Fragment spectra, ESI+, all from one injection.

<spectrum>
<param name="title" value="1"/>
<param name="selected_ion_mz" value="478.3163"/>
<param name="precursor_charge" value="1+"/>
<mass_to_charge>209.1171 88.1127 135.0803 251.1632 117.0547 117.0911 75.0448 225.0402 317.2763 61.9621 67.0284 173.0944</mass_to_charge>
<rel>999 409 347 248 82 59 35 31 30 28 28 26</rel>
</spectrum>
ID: Best ion formula, uncertain: C27H44NO6+. Likely class: Benzene and substituted derivatives. Confidence 0.81. Retention time: 4.8 min. Collision energy 30.
Peak assignments: 209.1171 = C12H17O3+; 135.0803 = C9H11O+; 117.0911 = C6H13O2+; 117.0547 = C5H9O3+

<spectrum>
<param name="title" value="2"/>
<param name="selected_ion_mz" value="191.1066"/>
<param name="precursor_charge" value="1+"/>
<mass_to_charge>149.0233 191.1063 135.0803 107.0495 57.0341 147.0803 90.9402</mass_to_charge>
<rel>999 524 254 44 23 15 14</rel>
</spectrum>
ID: The ion is C12H15O2+. Another ion of the same compound would help confirm this. Much of the strong signal is not assigned to this ion. Retention time: 4.8 min. Collision energy 30.

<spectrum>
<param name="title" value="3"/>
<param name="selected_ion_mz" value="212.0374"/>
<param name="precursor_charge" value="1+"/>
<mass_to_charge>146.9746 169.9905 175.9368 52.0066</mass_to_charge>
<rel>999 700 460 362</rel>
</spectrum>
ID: Reads as iron adduct ion (FeC8H14NO2+). This scan alone may not settle the call. Confidence 0.70. The spectrum may be mixed. Retention time: 4.8 min. Collision energy 30.

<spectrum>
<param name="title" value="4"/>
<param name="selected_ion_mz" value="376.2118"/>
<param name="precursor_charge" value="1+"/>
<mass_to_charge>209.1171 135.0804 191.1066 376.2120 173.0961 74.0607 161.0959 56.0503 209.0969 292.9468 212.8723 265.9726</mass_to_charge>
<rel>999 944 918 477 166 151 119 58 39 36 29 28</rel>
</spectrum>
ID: [M+NH4]+ of C21H26O5, probably Bisphenol A (2,3-dihydroxypropyl) glycidyl ether, CC(C)(c1ccc(OCC(O)CO)cc1)c1ccc(OCC2CO2)cc1. Likely class: Benzene and substituted derivatives. Confidence 0.88. Retention time: 4.8 min. Collision energy 30.
Structure candidates for C21H26O5 [M+NH4]+, most likely first: Bisphenol A (2,3-dihydroxypropyl) glycidyl ether, CC(C)(c1ccc(OCC(O)CO)cc1)c1ccc(OCC2CO2)cc1 (0.88); something else (0.12)
Peak assignments: 376.2120 = C21H30NO5+ (precursor); 209.1171 = C12H17O3+ loss of C9H13NO2; 191.1066 = C12H15O2+ loss of C9H15NO3; 173.0961 = C12H13O+; 161.0959 = C11H13O+; 135.0804 = C9H11O+

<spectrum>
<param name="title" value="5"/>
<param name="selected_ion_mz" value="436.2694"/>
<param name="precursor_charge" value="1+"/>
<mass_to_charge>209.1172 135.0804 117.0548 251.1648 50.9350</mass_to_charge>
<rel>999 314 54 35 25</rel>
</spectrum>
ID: [M+NH4]+ of C24H34O6, probably CC(C)OCC(O)COc1ccc(C(C)(C)c2ccc(OCC(O)CO)cc2)cc1. Likely class: Benzene and substituted derivatives. Confidence 0.78. Retention time: 4.8 min. Collision energy 30.
Structure candidates for C24H34O6 [M+NH4]+, most likely first: CC(C)OCC(O)COc1ccc(C(C)(C)c2ccc(OCC(O)CO)cc2)cc1 (0.78); something else (0.22)
Peak assignments: 209.1172 = C12H17O3+; 135.0804 = C9H11O+; 117.0548 = C5H9O3+

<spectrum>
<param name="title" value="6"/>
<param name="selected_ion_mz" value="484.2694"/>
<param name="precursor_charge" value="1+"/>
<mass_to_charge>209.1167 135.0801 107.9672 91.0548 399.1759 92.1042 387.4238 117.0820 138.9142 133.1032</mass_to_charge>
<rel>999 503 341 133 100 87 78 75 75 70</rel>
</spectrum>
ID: Best ion formula, uncertain: C28H38NO6+. Another ion of the same compound would help confirm this. Retention time: 4.8 min. Collision energy 30.

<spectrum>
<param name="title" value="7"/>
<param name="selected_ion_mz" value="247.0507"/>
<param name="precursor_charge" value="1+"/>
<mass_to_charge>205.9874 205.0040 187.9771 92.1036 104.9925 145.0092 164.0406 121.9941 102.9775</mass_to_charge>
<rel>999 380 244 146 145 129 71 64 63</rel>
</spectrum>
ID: Likely inorganic or metal-containing ion. Confidence 0.80. Retention time: 4.8 min. Collision energy 30.

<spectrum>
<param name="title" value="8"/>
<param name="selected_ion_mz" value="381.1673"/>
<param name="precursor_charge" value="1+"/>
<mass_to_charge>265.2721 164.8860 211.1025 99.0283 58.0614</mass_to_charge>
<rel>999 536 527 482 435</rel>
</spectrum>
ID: The ion is C21H26NaO5+. Another ion of the same compound would help confirm this. Much of the strong signal is not assigned to this ion. Retention time: 4.8 min. Collision energy 30.

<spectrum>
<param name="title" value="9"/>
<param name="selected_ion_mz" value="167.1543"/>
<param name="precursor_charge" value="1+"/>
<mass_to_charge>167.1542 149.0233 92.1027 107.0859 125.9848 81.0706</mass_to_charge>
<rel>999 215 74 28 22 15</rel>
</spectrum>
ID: The ion is C10H19N2+. Another ion of the same compound would help confirm this. Retention time: 4.9 min. Collision energy 30.

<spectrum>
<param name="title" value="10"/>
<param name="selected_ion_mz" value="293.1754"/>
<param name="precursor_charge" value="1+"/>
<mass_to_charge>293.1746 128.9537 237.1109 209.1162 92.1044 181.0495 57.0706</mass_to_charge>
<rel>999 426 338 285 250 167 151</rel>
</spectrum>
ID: Best ion formula, uncertain: C17H25O4+. This scan alone may not settle the call. Retention time: 4.9 min. Collision energy 30.

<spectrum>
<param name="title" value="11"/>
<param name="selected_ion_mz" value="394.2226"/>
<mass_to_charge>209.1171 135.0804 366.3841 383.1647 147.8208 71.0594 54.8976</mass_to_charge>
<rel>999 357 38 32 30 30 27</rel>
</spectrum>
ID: [M+NH4]+ of C21H28O6, probably Bisphenol A bis(2,3-dihydroxypropyl) ether, CC(C)(c1ccc(OCC(O)CO)cc1)c1ccc(OCC(O)CO)cc1. Likely class: Benzene and substituted derivatives. Confidence 0.84. Retention time: 4.9 min. Collision energy 30.
Structure candidates for C21H28O6 [M+NH4]+, most likely first: Bisphenol A bis(2,3-dihydroxypropyl) ether, CC(C)(c1ccc(OCC(O)CO)cc1)c1ccc(OCC(O)CO)cc1 (0.84); something else (0.16)
Peak assignments: 209.1171 = C12H17O3+ loss of C9H15NO3; 135.0804 = C9H11O+

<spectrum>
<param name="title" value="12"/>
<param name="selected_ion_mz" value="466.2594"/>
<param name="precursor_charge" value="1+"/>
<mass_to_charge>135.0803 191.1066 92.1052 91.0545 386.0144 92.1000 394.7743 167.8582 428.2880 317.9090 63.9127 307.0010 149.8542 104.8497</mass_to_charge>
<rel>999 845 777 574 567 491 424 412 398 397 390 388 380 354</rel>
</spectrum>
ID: The ion is C28H36NO5+. This scan alone may not settle the call. Much of the strong signal is not assigned to this ion. Retention time: 4.9 min. Collision energy 30.

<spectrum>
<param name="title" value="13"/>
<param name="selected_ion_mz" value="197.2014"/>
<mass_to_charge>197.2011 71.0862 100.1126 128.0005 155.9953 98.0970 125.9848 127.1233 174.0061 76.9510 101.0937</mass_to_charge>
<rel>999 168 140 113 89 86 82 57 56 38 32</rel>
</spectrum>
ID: The ion is C12H25N2+. This scan alone may not settle the call. Confidence 0.98. Retention time: 4.9 min. Collision energy 30.
Peak assignments: 197.2011 = C12H25N2+ (precursor); 127.1233 = C7H15N2+ loss of C5H10; 100.1126 = C6H14N+ loss of C6H11N; 98.0970 = C6H12N+ loss of C6H13N; 71.0862 = C5H11+ loss of C7H14N2

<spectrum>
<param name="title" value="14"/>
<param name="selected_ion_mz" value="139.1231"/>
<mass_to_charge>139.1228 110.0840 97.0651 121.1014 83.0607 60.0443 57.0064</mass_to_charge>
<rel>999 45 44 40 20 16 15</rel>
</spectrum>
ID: Ion C8H15N2+, likely [M+H]+ of C8H14N2; structure open. Retention time: 4.9 min. Collision energy 30.

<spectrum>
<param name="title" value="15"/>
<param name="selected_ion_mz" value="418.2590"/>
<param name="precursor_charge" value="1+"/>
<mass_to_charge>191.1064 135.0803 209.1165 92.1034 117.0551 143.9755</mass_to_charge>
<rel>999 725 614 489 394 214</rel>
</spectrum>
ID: The ion is C24H36NO5+. Likely class: Benzene and substituted derivatives. This scan alone may not settle the call. Confidence 0.97. Retention time: 4.9 min. Collision energy 30.
Peak assignments: 191.1064 = C12H15O2+; 135.0803 = C9H11O+; 117.0551 = C5H9O3+

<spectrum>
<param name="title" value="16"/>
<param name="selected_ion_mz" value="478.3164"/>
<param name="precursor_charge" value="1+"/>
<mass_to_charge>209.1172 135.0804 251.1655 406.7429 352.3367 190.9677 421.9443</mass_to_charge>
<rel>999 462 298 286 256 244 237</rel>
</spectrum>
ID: Tentatively CC(C)OCC(O)COc1ccc(C(C)(C)c2ccc(OCC(O)COC(C)C)cc2)cc1 (C27H40O6, [M+NH4]+). Likely class: Benzene and substituted derivatives. Confidence 0.56. Retention time: 4.9 min. Collision energy 30.
Structure candidates for C27H40O6 [M+NH4]+, most likely first: CC(C)OCC(O)COc1ccc(C(C)(C)c2ccc(OCC(O)COC(C)C)cc2)cc1 (0.56); something else (0.44)
Peak assignments: 251.1655 = C15H23O3+; 209.1172 = C12H17O3+; 135.0804 = C9H11O+

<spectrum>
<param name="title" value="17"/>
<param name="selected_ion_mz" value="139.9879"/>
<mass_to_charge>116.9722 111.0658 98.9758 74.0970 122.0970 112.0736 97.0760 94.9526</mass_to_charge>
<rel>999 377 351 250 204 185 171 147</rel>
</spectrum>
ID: Likely inorganic or metal-containing ion. This scan alone may not settle the call. Confidence 0.78. The spectrum may be mixed. Retention time: 4.9 min. Collision energy 30.

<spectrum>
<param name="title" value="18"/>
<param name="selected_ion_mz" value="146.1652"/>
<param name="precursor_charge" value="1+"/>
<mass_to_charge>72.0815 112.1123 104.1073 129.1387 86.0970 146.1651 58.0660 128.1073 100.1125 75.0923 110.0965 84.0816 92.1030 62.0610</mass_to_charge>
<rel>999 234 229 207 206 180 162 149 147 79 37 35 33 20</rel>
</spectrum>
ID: Likely spermidine, NCCCCNCCCN or a close isomer (C7H19N3, [M+H]+). Likely class: Organonitrogen compounds. Confidence 0.90. Retention time: 5.0 min. Collision energy 30.
Structure candidates for C7H19N3 [M+H]+, most likely first: spermidine, NCCCCNCCCN (0.45); something else (0.55)
Peak assignments: 146.1651 = C7H20N3+ (precursor); 129.1387 = C7H17N2+ loss of NH3; 100.1125 = C6H14N+ loss of CH6N2; 86.0970 = C5H12N+ loss of C2H8N2; 75.0923 = C3H11N2+ loss of C4H9N; 72.0815 = C4H10N+ loss of C3H10N2; 58.0660 = C3H8N+ loss of C4H12N2

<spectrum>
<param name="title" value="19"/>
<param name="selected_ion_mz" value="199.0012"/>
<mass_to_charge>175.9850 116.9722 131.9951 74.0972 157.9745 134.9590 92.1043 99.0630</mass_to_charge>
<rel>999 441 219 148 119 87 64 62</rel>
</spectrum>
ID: Likely inorganic or metal-containing ion. Confidence 0.80. Retention time: 5.0 min. Collision energy 30.

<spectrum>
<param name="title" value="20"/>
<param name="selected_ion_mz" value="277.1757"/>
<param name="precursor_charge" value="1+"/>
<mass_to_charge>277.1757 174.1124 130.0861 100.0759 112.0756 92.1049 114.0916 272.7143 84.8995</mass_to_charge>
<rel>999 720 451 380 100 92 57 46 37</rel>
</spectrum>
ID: Best ion formula, uncertain: C12H25N2O5+. Confidence 0.81. Retention time: 5.0 min. Collision energy 30.
Peak assignments: 277.1757 = C12H25N2O5+ (precursor); 174.1124 = C8H16NO3+ loss of C4H9NO2; 130.0861 = C6H12NO2+ loss of C6H13NO3; 114.0916 = C6H12NO+ loss of C6H13NO4; 112.0756 = C6H10NO+ loss of C6H15NO4; 100.0759 = C5H10NO+ loss of C7H15NO4

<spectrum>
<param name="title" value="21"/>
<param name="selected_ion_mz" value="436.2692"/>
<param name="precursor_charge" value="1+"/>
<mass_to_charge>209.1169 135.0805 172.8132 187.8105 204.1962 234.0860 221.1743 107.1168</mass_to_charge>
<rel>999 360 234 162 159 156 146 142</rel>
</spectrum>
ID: Best ion formula, uncertain: C24H38NO6+. Confidence 0.70. Retention time: 5.0 min. Collision energy 30.
Structure candidates for C24H34O6 [M+NH4]+, most likely first: 10-Acetylirciformonin B, CC(=O)OC(C=C(C)CCC(O)C1(C)CCC(=O)O1)CC(C)=CCCc1ccoc1 (0.12); something else (0.88)
Peak assignments: 209.1169 = C12H17O3+; 204.1962 = C11H26NO2+; 135.0805 = C9H11O+

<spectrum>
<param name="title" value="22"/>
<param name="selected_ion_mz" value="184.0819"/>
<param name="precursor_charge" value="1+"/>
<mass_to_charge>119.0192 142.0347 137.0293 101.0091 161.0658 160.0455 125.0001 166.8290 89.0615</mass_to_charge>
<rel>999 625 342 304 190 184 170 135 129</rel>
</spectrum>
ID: Reads as magnesium adduct ion (MgC7H14NO3+). Confidence 0.67. The spectrum may be mixed. Retention time: 5.0 min. Collision energy 30.

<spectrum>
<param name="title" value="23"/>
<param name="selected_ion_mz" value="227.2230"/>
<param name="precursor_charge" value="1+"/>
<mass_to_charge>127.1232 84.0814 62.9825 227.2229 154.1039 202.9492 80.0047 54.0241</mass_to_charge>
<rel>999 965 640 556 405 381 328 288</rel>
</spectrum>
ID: The ion is C12H27N4+. This scan alone may not settle the call. The spectrum may be mixed. Retention time: 5.0 min. Collision energy 30.

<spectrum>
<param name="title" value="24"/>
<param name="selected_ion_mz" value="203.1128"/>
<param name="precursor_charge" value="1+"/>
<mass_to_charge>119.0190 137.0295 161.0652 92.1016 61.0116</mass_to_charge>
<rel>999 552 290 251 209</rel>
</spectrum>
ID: Reads as magnesium adduct ion (MgC8H19O4+). Confidence 0.80. The spectrum may be mixed. Retention time: 5.0 min. Collision energy 30.

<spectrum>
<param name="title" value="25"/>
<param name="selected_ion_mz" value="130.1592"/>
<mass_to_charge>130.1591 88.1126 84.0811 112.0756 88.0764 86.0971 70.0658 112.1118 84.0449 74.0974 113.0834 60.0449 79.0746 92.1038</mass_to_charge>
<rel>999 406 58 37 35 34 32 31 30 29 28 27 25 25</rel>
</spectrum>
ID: Best ion formula, uncertain: C8H20N+. The call may need more than this one scan. Confidence 0.81. Retention time: 5.0 min. Collision energy 30.
Peak assignments: 130.1591 = C8H20N+ (precursor); 88.1126 = C5H14N+ loss of C3H6; 86.0971 = C5H12N+ loss of C3H8; 74.0974 = C4H12N+ loss of C4H8

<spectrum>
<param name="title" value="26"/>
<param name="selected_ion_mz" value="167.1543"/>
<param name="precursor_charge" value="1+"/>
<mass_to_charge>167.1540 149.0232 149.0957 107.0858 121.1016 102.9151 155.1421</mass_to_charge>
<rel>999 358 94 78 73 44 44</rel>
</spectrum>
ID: The ion is C10H19N2+. Another ion of the same compound would help confirm this. The spectrum may be mixed. Retention time: 5.0 min. Collision energy 30.

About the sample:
Species: Homo sapiens
Mass spectrometer: Thermo Q Exactive Orbitrap
Material: cultured CD34+-derived reticulocytes
Method: lipidomics, positive mode
Extract: MeOH:MeCN:H2O (5:3:2)
Dataset: Complete absence of GLUT1 does not impair human terminal erythroid differentiation
